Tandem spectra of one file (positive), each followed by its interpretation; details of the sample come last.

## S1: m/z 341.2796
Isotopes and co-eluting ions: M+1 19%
69.0696 26 C5H9+
70.0647 49 C4H8N+
71.0852 33 C5H11+
72.0804 19 C4H10N+
81.0695 42 C6H9+
83.0852 33 C6H11+
95.0851 34 C7H11+
97.1008 37 C7H13+
109.1007 25 C8H13+
121.1006 32 C9H13+
135.1163 17 C10H15+
140.1066 24 C8H14NO+
142.1585 28 C9H20N+
142.8781 20
155.1537 59 C9H19N2+
158.1172 20 C8H16NO2+
169.1692 23 C10H21N2+
169.9608 21
183.1383 25
185.1275 39 C9H17N2O2+
279.2315 47 C18H31O2+ (loss of CH6N2O)
341.2794 999 precursor
Composition C19H37N2O3+; not identified further. This scan alone may not settle the call. Observed at 2.8 min. Collision energy 35.

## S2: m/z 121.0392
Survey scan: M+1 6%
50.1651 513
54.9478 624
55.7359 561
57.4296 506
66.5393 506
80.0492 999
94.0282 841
Tentative composition C6H5N2O+. This scan alone may not settle the call. Much of the strong signal is not assigned to this ion. Observed at 2.9 min. Collision energy 35.

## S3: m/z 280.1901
70.0648 314 C4H8N+
108.0438 404 C6H6NO+
124.0753 502 C7H10NO+
134.1306 180
152.0701 350 C8H10NO2+
164.0926 818
203.1429 209 C14H19O+ (loss of C2H7NO2)
219.1738 999 C15H23O+ (loss of CH3NO2)
220.0593 211
232.7443 185
243.2419 171
262.1795 295 C16H24NO2+ (loss of H2O)
280.1896 885 precursor
Tentative composition C16H26NO3+. The spectrum may be mixed. Observed at 2.7 min. Collision energy 35.

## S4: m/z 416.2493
72.0805 821 C4H10N+
74.9862 252
86.0960 274 C5H12N+
104.0703 314 C4H10NO2+
121.0841 246
128.0702 260 C6H10NO2+
161.0913 385 C6H13N2O3+
185.0915 702 C8H13N2O3+
228.0976 999 C9H14N3O4+
228.1342 374 C10H18N3O3+
256.1287 863 C11H18N3O4+
275.9864 243
290.9061 267
325.0235 238
Tentative composition C18H34N5O6+. This spectrum alone may not be enough to confirm it. The spectrum may be mixed. Observed at 2.8 min. Collision energy 35.

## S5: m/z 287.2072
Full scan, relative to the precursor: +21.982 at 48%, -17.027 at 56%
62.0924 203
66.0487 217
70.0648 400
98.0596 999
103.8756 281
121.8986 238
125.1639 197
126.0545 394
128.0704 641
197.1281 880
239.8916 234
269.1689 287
Candidate ion formulas, none certain: C13H27N4O3+ (54% of fragment height). Observed at 2.7 min. Collision energy 35.

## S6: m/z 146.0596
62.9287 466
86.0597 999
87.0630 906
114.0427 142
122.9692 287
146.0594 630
Tentative composition C9H8NO+. Much of the strong signal is not assigned to this ion. Observed at 2.7 min. Collision energy 35.

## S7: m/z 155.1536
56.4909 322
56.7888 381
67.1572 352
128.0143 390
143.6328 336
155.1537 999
Composition C9H19N2+; not identified further. This scan alone may not settle the call. Much of the strong signal is not assigned to this ion. The spectrum may be mixed. Observed at 2.8 min. Collision energy 35.

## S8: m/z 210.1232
70.0141 203
70.0647 992 C4H8N+
72.0805 210 C4H10N+
77.9042 205
84.0804 560 C5H10N+
107.0598 223 C6H7N2+
108.0884 191
112.0752 318 C6H10NO+ (loss of C4H6N2O)
114.0543 264 C5H8NO2+ (loss of C5H8N2)
130.9870 210
139.0497 985 C6H7N2O2+ (loss of C4H9N)
139.0860 484 C7H11N2O+ (loss of C3H5NO)
165.1016 985 C9H13N2O+ (loss of CH3NO)
186.8013 235
188.1148 205
210.1228 999 precursor
Likely formula C10H15N3O2 ([M+H]+, ion C10H16N3O2+). Observed at 2.9 min. Collision energy 35.

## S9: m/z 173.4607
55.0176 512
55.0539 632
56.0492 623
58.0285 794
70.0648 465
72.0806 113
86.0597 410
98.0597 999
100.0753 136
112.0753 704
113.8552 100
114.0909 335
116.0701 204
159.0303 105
Unknown. The spectrum may be mixed. Observed at 2.8 min. Collision energy 35.

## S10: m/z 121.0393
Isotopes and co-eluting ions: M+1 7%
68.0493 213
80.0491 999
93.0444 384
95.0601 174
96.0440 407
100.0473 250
Composition C6H5N2O+; not identified further. This scan alone may not settle the call. Much of the strong signal is not assigned to this ion. Observed at 2.8 min. Collision energy 35.

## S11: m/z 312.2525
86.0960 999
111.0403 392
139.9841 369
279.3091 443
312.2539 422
Tentative composition C18H34NO3+. Observed at 2.8 min. Collision energy 35.

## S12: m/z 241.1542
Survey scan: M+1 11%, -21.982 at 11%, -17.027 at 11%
59.0601 683 C2H7N2+
70.0648 460 C4H8N+
76.8975 60
77.8824 65
98.0595 999 C5H8NO+
99.0629 192
111.0476 73
112.1272 77
126.0544 323 C6H8NO2+
127.0576 75
128.0699 102 C6H10NO2+
197.1273 83 C10H17N2O2+ (loss of C2H4O)
198.1312 75
200.7997 62
236.8100 77
Likely formula C12H20N2O3 ([M+H]+, ion C12H21N2O3+). Class: Carboxylic acids and derivatives. Observed at 2.7 min. Collision energy 35.
Ranked candidates for C12H20N2O3 [M+H]+: CC(=O)C(NC(=O)CN1CCCC1=O)C(C)C, p=39% | not listed, p=61%

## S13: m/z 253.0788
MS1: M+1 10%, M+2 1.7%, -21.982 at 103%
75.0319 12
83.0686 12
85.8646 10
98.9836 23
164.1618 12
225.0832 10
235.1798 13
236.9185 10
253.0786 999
Composition C9H14N2NaO5+; not identified further. Another ion of the same compound would help confirm this. Observed at 2.9 min. Collision energy 35.

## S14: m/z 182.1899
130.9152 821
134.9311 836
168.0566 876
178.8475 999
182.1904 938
Tentative composition C12H24N+. Much of the strong signal is not assigned to this ion. The spectrum may be mixed. Observed at 2.8 min. Collision energy 35.

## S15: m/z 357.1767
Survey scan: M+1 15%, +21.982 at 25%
70.0097 65
70.0648 999 C4H8N+
72.0803 92 C4H10N+
75.0577 65
88.0788 74
96.9505 69
120.9976 66
126.0547 103 C6H8NO2+
127.0860 92 C6H11N2O+
129.1016 91 C6H13N2O+
137.1184 94
139.0497 138 C6H7N2O2+
155.1173 101 C8H15N2O+
157.0596 88 C6H9N2O3+
183.1118 77 C9H15N2O2+
201.1228 384 C9H17N2O3+
258.0651 74
258.1438 98 C11H20N3O4+ (loss of C4H5NO2)
296.2939 453
339.1661 151
Tentative composition C15H25N4O6+. Observed at 2.8 min. Collision energy 35.

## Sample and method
Species: Homo sapiens
Acquired on: Obitrap ID-X Tribrid
Time: 2-10 days (fresh, pre-placement)
Decomposition stage: Fresh
Clinical group: deceased body donor
Method: HILIC, positive ESI, metabolomics
Material: tibial bone
Dataset: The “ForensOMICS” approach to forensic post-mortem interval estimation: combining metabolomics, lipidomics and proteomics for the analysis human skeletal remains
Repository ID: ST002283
